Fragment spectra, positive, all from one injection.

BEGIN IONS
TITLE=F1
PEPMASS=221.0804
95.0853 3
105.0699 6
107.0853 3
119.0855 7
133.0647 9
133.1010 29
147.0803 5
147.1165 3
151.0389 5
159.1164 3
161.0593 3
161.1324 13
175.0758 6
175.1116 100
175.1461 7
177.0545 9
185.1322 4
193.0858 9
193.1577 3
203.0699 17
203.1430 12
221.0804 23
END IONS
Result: The ion is C12H13O4+. Much of the strong signal is not assigned to this ion. RT 12.0 min.

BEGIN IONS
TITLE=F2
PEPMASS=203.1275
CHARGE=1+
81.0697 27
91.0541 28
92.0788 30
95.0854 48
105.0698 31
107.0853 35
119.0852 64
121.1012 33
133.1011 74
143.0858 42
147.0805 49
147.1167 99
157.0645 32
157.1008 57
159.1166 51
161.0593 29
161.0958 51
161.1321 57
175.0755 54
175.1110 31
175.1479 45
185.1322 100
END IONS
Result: Ion formula probably C10H19O4+. A better scan would help confirm this. RT 12.0 min.

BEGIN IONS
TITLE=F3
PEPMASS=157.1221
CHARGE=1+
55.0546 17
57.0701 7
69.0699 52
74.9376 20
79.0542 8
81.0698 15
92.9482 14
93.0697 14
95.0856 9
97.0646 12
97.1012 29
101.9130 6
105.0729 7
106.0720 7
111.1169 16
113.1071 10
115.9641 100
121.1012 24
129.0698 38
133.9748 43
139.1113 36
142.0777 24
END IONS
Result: The ion is C9H17O2+. RT 12.0 min.

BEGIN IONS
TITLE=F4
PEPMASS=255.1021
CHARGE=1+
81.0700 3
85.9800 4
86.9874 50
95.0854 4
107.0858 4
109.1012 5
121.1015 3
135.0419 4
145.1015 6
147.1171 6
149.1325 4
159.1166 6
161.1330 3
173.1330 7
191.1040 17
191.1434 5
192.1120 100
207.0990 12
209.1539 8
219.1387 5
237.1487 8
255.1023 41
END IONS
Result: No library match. Formula: undetermined. Precursor loses CH4S to 207.0990. Fragments with one fitting formula: 145.1015 C11H13+. RT 12.0 min.

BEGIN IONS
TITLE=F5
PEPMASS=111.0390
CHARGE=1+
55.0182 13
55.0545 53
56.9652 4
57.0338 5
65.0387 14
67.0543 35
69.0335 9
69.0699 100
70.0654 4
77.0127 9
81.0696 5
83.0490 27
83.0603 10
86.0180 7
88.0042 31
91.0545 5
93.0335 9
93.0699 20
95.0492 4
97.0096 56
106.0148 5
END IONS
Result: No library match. Formula: undetermined. RT 12.0 min.

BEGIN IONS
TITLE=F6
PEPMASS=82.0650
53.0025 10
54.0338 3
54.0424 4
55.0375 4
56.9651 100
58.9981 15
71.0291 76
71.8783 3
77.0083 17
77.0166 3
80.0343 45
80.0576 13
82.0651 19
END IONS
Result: The ion is C5H8N+. This ion alone may not settle the call. Much of the strong signal is not assigned to this ion. RT 12.1 min.

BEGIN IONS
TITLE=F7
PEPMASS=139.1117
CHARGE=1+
55.0545 14 C4H7+ (loss of C5H8O)
56.9651 77
57.0338 5 C3H5O+ (loss of C6H10)
67.0544 10 C5H7+ (loss of C4H8O)
69.0699 38 C5H9+ (loss of C4H6O)
72.9370 7
79.0543 13 C6H7+ (loss of C3H8O)
81.0699 26 C6H9+ (loss of C3H6O)
83.0490 17 C5H7O+ (loss of C4H8)
93.0698 42 C7H9+ (loss of C2H6O)
95.0855 31 C7H11+ (loss of C2H4O)
97.0648 28 C6H9O+ (loss of C3H6)
97.1013 6 C7H13+ (loss of C2H2O)
97.9915 6
111.0805 5 C7H11O+ (loss of C2H4)
113.9638 12
116.9718 6
121.0286 12
121.1011 32 C9H13+ (loss of H2O)
122.0600 7
131.9746 7
139.1119 100 C9H15O+ (precursor)
END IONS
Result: The ion is C9H15O+. RT 12.1 min.

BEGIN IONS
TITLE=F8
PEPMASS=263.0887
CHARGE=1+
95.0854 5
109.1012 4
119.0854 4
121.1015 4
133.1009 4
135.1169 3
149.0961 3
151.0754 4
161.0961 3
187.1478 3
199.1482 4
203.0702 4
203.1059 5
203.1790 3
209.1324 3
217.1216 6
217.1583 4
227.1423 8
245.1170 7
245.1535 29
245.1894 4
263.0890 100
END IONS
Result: The ion is C12H16NaO5+. This ion alone may not settle the call. RT 12.1 min.

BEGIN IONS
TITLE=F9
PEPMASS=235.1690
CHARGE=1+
81.0698 8 C6H9+
95.0854 8 C7H11+
107.0853 6 C8H11+
109.1012 4
119.0856 4 C9H11+
121.1011 7 C9H13+
133.1010 6 C10H13+
135.1167 4 C10H15+
147.1170 6 C11H15+ (loss of C4H8O2)
161.0961 4 C11H13O+ (loss of C4H10O)
161.1323 7 C12H17+ (loss of C3H6O2)
175.1114 8 C12H15O+ (loss of C3H8O)
175.1486 13 C13H19+ (loss of C2H4O2)
179.1057 5 C11H15O2+ (loss of C4H8)
189.0909 4
189.1267 9 C13H17O+ (loss of C2H6O)
189.1646 11 C14H21+ (loss of CH2O2)
199.1481 5 C15H19+ (loss of 2 H2O)
217.1257 15
217.1586 99 C15H21O+ (loss of H2O)
217.1928 6
235.1689 100 C15H23O2+ (precursor)
END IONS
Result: Likely Valerenic acid, CC(=CC1CCC(C)C2CCC(C)=C12)C(=O)O (C15H22O2, [M+H]+). RT 12.1 min.
Structure candidates for C15H22O2 [M+H]+, most likely first: Valerenic acid, CC(=CC1CCC(C)C2CCC(C)=C12)C(=O)O 78%; something else 22%

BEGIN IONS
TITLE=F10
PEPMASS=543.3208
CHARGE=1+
58.0653 2
88.0757 34 C4H10NO+
90.9660 1
114.9182 1
167.0856 100 C13H11+
183.0804 11 C13H11O+
202.0165 1
218.1189 1
272.1409 1
272.1643 64 C17H22NO2+
367.1512 2
367.2044 1
367.2821 3
420.7805 1
422.9106 1
529.3672 1
543.3172 1 C34H43N2O4+ (precursor)
END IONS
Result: Ion formula probably C34H43N2O4+. RT 12.2 min.

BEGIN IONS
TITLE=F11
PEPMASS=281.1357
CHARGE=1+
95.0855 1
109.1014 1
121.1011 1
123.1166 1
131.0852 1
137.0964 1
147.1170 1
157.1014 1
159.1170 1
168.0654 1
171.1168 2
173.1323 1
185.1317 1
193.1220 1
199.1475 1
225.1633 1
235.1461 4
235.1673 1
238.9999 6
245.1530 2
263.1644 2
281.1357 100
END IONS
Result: Ion formula probably C13H22NaO5+. This spectrum alone may not be enough to confirm it. RT 12.3 min.

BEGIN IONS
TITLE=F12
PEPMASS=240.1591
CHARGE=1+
54.9888 4
56.9422 3
64.9902 4
92.0821 5
94.0535 4
94.0595 4
159.1172 20 C12H15+ (loss of CH7NO3)
162.8634 4
163.0752 17 C10H11O2+ (loss of C3H11NO)
205.1222 100 C13H17O2+ (loss of H2O + NH3)
222.1488 8 C13H20NO2+ (loss of H2O)
240.1595 4 C13H22NO3+ (precursor)
END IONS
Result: Likely 2-Hydroxyibuprofen, CC(C(=O)O)c1ccc(CC(C)(C)O)cc1 (C13H18O3, [M+NH4]+). RT 12.3 min.
Structure candidates for C13H18O3 [M+NH4]+, most likely first: 2-Hydroxyibuprofen, CC(C(=O)O)c1ccc(CC(C)(C)O)cc1 78%; something else 22%

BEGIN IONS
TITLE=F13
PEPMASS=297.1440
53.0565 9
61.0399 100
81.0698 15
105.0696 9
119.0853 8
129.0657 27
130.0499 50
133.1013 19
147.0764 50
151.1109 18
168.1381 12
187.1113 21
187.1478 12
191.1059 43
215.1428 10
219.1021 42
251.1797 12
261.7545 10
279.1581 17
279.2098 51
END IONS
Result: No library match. Formula: undetermined. Fragments with one fitting formula: 168.1381 C10H18NO+, 147.0764 C5H11N2O3+, 133.1013 C10H13+, 130.0499 C5H8NO3+, 129.0657 C5H9N2O2+, 119.0853 C9H11+, 105.0696 C8H9+, 81.0698 C6H9+. RT 12.3 min.

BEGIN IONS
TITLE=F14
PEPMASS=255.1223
81.0699 7 C6H9+
92.0799 5
95.0855 5 C7H11+
107.0858 4 C8H11+
109.1011 6 C8H13+
117.0697 6 C9H9+
121.1009 4 C9H13+
133.1007 5 C10H13+
135.1169 4 C10H15+
145.1012 32 C11H13+
147.1169 18 C11H15+
159.1165 17 C12H15+ (loss of CH4O5)
163.0750 19 C10H11O2+ (loss of C3H8O3)
173.0961 7 C12H13O+ (loss of CH6O4)
173.1325 14
185.1321 4
191.1066 100 C12H15O2+ (loss of CH2O2 + H2O)
191.1417 4
192.1104 23
219.1016 92 C13H15O3+ (loss of 2 H2O)
219.1359 4
220.1049 30
END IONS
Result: Ion formula probably C13H19O5+. RT 12.3 min.

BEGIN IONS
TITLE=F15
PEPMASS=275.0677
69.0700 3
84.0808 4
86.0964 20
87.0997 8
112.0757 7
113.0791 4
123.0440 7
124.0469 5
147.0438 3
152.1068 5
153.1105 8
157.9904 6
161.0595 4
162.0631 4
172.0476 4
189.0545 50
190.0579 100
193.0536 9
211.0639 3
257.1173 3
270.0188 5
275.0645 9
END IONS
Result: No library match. Formula: undetermined. Fragments with one fitting formula: 152.1068 C9H14NO+, 123.0440 C7H7O2+, 112.0757 C6H10NO+, 86.0964 C5H12N+. RT 12.3 min.

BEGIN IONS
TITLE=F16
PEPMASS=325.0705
76.0214 7 C2H6NS+
81.0699 5 C6H9+
85.0285 5 C4H5O2+
88.0394 12 C3H6NO2+
92.0810 5
103.0576 70 C5H11S+
107.0106 7
107.0856 4 C8H11+
115.0364 15
118.0321 10 C4H8NOS+
122.0270 100 C3H8NO2S+
130.0500 42 C5H8NO3+
146.0266 11 C5H8NO2S+
148.0246 9 C5H10NS2+
149.0959 9 C10H13O+
164.0374 61 C5H10NO3S+
196.0281 24 C6H14NS3+
245.0811 4
261.1454 10
265.1406 18
266.1443 74
307.1900 4
END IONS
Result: Tentatively CSCCCCNC(=S)SCC(NC(C)=O)C(=O)O (C11H20N2O3S3, [M+H]+). Likely class: Carboxylic acids and derivatives. RT 12.3 min.
Structure candidates for C11H20N2O3S3 [M+H]+, most likely first: CSCCCCNC(=S)SCC(NC(C)=O)C(=O)O 59%; something else 41%

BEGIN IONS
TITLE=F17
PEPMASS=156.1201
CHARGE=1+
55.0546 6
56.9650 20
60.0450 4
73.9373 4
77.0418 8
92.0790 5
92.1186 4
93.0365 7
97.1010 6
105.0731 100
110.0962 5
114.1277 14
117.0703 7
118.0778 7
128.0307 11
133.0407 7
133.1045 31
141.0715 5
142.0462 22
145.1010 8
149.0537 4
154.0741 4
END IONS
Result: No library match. Formula: undetermined. RT 12.3 min.

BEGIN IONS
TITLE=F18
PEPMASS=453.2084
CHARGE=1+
181.0111 1
199.0211 7 C6H8NaO6+
259.1308 2
277.0933 1
277.1140 1
277.1421 45
277.1780 100 C15H26NaO3+
453.2107 14 C21H34NaO9+ (precursor)
END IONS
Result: Ion C21H34NaO9+, likely [M+Na]+ of C21H34O9; structure open. RT 12.4 min.

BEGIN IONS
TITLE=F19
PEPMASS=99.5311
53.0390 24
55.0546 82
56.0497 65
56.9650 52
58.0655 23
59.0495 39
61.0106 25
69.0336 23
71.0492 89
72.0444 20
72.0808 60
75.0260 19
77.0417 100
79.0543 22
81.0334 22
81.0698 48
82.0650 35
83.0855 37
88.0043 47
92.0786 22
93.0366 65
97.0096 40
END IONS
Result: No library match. Formula: undetermined. RT 12.4 min.

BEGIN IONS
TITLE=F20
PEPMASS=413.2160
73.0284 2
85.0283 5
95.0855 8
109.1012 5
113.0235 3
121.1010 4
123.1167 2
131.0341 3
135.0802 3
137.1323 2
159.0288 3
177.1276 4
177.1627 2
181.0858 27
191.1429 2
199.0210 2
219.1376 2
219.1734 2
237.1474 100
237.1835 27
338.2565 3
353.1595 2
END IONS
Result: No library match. Formula: undetermined. Precursor loses C6H8O6 to 237.1835. Fragments with one fitting formula: 95.0855 C7H11+. RT 12.4 min.

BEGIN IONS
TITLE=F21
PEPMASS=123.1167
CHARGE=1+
53.0388 1
55.0545 4 C4H7+ (loss of C5H8)
56.9651 2
57.0701 4 C4H9+ (loss of C5H6)
58.9981 4
67.0544 21 C5H7+ (loss of C4H8)
69.0702 2
77.0083 4
79.0180 5
79.0542 7 C6H7+ (loss of C3H8)
80.0497 2
81.0699 100 C6H9+ (loss of C3H6)
82.0138 7
88.0231 4
95.0126 2
95.0491 11
95.0856 15 C7H11+ (loss of C2H4)
100.0243 53
106.0365 1
108.0569 1
118.0349 29
123.1168 44 C9H15+ (precursor)
END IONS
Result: Ion formula probably C9H15+. RT 12.4 min.

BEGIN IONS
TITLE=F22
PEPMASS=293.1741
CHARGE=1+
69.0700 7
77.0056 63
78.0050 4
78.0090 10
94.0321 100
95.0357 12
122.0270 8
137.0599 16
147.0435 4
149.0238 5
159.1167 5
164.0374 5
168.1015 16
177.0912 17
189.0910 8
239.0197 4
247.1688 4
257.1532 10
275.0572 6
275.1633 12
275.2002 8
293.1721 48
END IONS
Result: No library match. Formula: undetermined. Precursor loses H2O to 275.1633. Fragments with one fitting formula: 159.1167 C12H15+, 137.0599 C8H9O2+, 69.0700 C5H9+. RT 12.4 min.

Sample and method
Sample origin: Homo sapiens
Preparation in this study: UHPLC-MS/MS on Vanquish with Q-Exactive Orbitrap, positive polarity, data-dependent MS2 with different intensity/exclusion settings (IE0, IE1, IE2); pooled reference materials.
Material: urine
Method: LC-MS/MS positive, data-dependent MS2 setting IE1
Treatment: smokers
Study: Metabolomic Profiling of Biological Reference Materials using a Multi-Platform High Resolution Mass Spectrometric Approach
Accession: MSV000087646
